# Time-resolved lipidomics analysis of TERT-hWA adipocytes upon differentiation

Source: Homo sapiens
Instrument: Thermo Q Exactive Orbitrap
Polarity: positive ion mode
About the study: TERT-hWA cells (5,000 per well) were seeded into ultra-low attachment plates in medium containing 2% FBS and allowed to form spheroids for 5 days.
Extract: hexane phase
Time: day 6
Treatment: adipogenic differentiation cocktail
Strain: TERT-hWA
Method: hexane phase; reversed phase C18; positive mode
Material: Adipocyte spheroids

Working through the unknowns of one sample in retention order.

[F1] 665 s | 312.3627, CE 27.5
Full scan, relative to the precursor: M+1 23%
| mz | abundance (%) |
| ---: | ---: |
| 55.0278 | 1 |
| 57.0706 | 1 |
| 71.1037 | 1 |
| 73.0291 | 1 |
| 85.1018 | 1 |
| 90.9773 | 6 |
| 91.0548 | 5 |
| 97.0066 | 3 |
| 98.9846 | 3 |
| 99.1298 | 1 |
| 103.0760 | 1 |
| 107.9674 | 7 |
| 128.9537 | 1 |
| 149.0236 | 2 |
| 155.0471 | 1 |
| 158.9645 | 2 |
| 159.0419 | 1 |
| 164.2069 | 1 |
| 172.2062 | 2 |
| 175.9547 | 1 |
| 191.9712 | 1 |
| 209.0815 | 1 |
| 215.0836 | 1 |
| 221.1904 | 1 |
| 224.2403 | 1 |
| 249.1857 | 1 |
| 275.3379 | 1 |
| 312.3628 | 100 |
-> Tentative composition C21H46N+. The call may need more than this one scan.

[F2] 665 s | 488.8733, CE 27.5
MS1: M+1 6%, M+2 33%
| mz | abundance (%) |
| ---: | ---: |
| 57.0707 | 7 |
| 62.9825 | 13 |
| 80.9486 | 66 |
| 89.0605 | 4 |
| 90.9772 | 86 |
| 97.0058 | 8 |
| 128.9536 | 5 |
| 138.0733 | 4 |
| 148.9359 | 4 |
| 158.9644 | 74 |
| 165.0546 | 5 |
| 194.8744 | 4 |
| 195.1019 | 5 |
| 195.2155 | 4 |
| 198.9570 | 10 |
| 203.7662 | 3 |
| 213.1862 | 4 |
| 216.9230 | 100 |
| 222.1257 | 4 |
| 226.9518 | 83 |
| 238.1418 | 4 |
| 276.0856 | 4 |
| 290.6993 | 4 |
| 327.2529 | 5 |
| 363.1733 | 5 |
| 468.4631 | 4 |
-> Likely inorganic or metal-containing ion.

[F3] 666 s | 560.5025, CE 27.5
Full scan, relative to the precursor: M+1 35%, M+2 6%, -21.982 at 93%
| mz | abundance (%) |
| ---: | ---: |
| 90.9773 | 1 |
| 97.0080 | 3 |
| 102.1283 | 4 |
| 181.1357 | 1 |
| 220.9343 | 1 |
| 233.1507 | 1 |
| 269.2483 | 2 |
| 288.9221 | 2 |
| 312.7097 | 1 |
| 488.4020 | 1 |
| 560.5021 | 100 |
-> Composition C34H67NNaO3+; not identified further. Another ion of the same compound would help confirm this.
